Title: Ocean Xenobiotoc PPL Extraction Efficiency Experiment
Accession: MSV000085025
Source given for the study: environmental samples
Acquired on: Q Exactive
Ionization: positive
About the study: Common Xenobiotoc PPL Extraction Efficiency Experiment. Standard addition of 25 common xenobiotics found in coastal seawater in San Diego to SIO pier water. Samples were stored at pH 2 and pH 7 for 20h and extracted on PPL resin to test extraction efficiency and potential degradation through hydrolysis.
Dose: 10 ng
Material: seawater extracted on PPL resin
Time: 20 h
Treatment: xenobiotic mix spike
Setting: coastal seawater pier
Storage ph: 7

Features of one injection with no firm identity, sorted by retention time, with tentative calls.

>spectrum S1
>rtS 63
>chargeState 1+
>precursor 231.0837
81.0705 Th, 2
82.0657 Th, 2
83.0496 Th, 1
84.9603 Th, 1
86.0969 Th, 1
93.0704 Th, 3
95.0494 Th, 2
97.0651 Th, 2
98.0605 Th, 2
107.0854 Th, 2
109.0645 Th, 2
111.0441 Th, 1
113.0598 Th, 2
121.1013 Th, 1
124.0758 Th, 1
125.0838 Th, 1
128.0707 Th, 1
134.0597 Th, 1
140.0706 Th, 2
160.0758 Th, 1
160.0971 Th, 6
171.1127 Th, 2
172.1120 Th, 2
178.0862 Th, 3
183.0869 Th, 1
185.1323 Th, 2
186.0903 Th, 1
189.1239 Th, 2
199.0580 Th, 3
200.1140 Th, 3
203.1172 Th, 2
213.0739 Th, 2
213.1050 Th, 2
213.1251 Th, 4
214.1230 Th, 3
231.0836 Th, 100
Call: Precursor loses H2O to 213.0739, CH4O to 199.0580. Low-mass fragments fit 140.0706 C7H10NO2+, 107.0854 C8H11+, 95.0494 C6H7O+, 93.0704 C7H9+, 81.0705 C6H9+.

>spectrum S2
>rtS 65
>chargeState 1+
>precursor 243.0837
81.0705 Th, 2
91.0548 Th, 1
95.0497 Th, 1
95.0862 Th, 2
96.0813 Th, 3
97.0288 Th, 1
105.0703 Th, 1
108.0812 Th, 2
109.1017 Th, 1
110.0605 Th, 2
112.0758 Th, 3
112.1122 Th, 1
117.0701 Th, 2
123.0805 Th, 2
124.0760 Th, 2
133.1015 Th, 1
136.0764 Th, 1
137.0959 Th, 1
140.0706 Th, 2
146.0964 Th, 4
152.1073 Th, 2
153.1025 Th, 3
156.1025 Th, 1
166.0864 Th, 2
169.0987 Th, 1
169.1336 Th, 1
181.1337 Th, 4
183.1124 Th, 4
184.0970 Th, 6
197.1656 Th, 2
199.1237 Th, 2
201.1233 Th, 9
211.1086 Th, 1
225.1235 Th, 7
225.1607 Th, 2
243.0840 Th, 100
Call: Ion formula probably C9H16NaO6+. Another ion of the same compound would help confirm this.

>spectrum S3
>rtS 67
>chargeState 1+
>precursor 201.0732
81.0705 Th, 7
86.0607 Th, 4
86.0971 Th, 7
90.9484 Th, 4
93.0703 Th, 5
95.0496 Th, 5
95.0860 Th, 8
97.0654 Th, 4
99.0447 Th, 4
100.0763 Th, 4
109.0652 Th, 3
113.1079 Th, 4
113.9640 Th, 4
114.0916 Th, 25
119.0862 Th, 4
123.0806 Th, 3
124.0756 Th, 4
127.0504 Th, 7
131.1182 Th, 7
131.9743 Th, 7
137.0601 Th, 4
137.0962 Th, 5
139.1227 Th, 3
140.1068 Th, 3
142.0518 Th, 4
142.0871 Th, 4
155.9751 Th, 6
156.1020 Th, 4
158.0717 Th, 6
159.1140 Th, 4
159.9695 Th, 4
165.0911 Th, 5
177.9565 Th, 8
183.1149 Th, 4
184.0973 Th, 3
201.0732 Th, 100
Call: Low-mass fragments fit 127.0504 C5H7N2O2+, 124.0756 C7H10NO+.

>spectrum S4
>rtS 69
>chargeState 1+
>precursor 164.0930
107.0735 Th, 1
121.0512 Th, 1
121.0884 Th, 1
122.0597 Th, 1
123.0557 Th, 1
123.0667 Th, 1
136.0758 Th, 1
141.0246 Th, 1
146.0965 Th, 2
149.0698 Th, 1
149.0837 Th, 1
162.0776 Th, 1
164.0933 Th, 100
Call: Ion formula C7H10N5+; adduct and structure open.

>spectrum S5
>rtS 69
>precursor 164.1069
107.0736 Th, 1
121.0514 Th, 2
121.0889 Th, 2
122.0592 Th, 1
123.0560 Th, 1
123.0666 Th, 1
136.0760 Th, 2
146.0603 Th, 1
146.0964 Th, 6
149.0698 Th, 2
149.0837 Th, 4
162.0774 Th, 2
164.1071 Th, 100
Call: Precursor loses H2O to 146.0964, C2H4 to 136.0760, C3H6 to 122.0592. Assigned ions: 146.0964 C10H12N+, 136.0760 C8H10NO+. Ion C10H14NO+, likely [M+H]+ of C10H13NO; structure open.

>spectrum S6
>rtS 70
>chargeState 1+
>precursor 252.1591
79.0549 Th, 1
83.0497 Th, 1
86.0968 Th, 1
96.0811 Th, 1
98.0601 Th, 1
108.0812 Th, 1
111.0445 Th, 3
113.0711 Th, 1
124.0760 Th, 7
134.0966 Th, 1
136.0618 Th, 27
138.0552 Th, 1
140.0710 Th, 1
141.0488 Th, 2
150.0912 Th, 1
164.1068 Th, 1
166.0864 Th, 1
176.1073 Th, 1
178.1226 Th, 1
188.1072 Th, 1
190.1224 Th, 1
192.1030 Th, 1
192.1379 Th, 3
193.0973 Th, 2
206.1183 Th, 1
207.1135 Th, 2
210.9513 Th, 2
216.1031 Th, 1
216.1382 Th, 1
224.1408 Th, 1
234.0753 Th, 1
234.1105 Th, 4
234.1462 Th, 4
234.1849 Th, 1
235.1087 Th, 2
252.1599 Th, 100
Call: Ion formula probably C14H22NO3+. A better scan would help confirm this.

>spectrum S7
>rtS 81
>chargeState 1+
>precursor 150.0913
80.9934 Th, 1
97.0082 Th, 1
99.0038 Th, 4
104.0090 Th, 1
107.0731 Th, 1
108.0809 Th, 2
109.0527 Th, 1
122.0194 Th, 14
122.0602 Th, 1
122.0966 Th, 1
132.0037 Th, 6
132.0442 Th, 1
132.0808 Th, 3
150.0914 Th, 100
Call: Precursor loses H2O to 132.0808, CO to 122.0966, C2H2O to 108.0809. Assigned ions: 132.0808 C9H10N+, 108.0809 C7H10N+. Ion formula probably C9H12NO+.

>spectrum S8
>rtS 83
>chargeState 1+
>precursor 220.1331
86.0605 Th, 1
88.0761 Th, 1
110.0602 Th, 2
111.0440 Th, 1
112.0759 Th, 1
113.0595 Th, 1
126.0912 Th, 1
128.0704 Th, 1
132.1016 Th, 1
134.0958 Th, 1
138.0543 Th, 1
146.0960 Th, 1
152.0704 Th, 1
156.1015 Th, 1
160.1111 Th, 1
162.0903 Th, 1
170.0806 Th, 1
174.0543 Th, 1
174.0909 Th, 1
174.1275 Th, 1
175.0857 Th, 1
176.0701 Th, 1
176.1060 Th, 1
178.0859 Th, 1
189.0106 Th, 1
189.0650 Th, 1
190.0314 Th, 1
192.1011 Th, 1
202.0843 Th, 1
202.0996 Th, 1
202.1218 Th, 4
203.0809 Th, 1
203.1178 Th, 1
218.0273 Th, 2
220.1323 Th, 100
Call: Precursor loses C3H6 to 178.0859, CH2O2 to 174.1275, C2H6O to 174.0909, C5H8 to 152.0704. Fragments: 174.1275 C12H16N+, 138.0543 C7H8NO2+, 132.1016 C6H14NO2+, 110.0602 C6H8NO+. Ion formula probably C13H18NO2+.

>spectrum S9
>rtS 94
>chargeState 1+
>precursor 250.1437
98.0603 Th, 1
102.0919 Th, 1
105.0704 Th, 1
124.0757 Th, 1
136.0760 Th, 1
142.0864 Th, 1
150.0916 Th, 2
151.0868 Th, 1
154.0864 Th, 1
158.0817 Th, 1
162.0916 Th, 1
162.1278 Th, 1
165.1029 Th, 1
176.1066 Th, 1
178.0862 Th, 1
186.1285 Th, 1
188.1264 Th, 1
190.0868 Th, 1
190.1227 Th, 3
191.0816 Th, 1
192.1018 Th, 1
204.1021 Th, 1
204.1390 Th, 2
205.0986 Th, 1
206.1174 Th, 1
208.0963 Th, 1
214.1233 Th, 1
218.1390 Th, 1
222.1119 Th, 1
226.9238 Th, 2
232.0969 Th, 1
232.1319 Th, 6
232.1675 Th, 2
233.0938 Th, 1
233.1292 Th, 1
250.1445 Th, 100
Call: Precursor loses 2 H2O to 214.1233, CH2O2 to 204.1390, C2H6O to 204.1021, C2H4O2 to 190.1227. Fragments: 214.1233 C14H16NO+, 204.1390 C13H18NO+, 190.1227 C12H16NO+, 150.0916 C9H12NO+. Ion formula probably C14H20NO3+.

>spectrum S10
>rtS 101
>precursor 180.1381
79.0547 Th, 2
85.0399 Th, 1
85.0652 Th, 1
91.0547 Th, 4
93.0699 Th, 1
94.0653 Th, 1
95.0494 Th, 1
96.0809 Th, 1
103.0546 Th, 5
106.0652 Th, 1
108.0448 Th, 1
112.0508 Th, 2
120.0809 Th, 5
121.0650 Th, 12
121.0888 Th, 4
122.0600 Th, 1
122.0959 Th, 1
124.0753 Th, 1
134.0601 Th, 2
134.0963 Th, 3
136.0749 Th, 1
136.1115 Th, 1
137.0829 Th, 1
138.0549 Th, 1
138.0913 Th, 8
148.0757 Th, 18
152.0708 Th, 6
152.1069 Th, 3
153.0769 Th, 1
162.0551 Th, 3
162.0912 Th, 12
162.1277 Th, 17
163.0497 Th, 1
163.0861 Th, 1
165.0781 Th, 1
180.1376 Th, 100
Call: Precursor loses H2O to 162.1277, C3H6 to 138.0913, C2H6O to 134.0963, C3H9N to 121.0650. Fragment formulas: 162.1277 C11H16N+, 138.0913 C8H12NO+, 121.0650 C8H9O+. Ion formula C11H18NO+; adduct and structure open.

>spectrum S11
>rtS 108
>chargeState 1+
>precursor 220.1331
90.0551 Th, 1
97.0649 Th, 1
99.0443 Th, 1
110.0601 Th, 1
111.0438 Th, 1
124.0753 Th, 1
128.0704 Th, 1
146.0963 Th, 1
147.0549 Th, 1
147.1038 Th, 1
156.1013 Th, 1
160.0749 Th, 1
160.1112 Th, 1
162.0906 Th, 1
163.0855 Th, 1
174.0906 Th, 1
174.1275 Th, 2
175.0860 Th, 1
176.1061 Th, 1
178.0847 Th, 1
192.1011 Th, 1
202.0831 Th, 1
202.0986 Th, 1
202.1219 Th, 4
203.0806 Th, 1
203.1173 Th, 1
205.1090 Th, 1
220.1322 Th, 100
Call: Precursor loses CH2O2 to 174.1275. Fragment formulas: 174.1275 C12H16N+, 156.1013 C8H14NO2+, 124.0753 C7H10NO+, 90.0551 C3H8NO2+. Ion formula C13H18NO2+; adduct and structure open.

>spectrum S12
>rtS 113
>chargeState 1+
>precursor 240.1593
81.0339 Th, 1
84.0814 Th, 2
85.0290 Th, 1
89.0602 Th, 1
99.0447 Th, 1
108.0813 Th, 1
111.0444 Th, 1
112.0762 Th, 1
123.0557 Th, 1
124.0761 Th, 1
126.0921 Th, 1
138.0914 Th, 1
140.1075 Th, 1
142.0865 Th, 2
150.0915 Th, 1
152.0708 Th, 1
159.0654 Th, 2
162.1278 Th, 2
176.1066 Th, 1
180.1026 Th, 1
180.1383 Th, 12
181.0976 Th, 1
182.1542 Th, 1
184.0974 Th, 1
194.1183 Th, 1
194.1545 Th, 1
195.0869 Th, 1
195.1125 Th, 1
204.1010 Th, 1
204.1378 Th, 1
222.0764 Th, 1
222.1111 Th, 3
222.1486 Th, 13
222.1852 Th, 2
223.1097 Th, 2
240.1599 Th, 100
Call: Precursor loses H2O to 222.1486, CH2O2 to 194.1545, C2H6O to 194.1183, C2H4O2 to 180.1383. Assigned ions: 222.1486 C13H20NO2+, 180.1383 C11H18NO+, 142.0865 C7H12NO2+. Ion C13H22NO3+, likely [M+H]+ of C13H21NO3; structure open.

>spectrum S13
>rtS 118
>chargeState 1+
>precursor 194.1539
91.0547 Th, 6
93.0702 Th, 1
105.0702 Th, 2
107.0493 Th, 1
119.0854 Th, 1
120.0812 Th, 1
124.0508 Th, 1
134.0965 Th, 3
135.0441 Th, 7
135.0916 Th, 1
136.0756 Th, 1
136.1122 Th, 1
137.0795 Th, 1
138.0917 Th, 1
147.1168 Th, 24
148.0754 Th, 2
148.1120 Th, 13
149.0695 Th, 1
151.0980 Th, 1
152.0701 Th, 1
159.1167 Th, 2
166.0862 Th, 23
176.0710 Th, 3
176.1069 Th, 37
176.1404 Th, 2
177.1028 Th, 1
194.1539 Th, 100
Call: Precursor loses C2H6O to 148.1120. Fragments: 148.1120 C10H14N+, 147.1168 C11H15+. Ion C12H20NO+, likely [M+H]+ of C12H19NO; structure open.

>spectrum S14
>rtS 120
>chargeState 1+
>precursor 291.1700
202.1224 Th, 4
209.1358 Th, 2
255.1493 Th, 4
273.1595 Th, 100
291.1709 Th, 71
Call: Precursor loses H2O to 273.1595. [M+H]+ of C16H22N2O3; a weak lead is Procaterol, CCC(NC(C)C)C(O)c1ccc(O)c2nc(O)ccc12 or something close to it.
Candidates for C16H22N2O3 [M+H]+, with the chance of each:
Procaterol, CCC(NC(C)C)C(O)c1ccc(O)c2nc(O)ccc12, p=39%
CC1CC23NC4CCN2C(=O)CCC32C(CC(=O)C42)C1O (in silico), p=3%
none of these, p=58%

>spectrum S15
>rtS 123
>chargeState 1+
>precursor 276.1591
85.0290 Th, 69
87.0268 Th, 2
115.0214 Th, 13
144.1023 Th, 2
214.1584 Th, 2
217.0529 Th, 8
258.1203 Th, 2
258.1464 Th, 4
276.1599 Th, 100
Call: Ion formula probably C16H22NO3+.

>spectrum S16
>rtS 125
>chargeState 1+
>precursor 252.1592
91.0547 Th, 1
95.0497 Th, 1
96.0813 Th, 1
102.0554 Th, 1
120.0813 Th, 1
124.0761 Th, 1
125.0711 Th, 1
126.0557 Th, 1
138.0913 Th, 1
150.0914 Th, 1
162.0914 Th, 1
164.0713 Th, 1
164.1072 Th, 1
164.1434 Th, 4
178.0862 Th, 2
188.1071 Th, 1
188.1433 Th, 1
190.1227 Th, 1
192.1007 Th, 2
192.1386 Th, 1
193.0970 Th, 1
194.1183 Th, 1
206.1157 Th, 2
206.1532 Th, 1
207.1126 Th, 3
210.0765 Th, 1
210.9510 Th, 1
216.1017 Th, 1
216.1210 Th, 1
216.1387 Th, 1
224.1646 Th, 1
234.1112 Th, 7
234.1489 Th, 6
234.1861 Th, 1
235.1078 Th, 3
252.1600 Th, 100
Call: Precursor loses H2O to 234.1489, 2 H2O to 216.1387, CH2O2 to 206.1532, C2H4O2 to 192.1386. Ion formula C14H22NO3+; adduct and structure open.
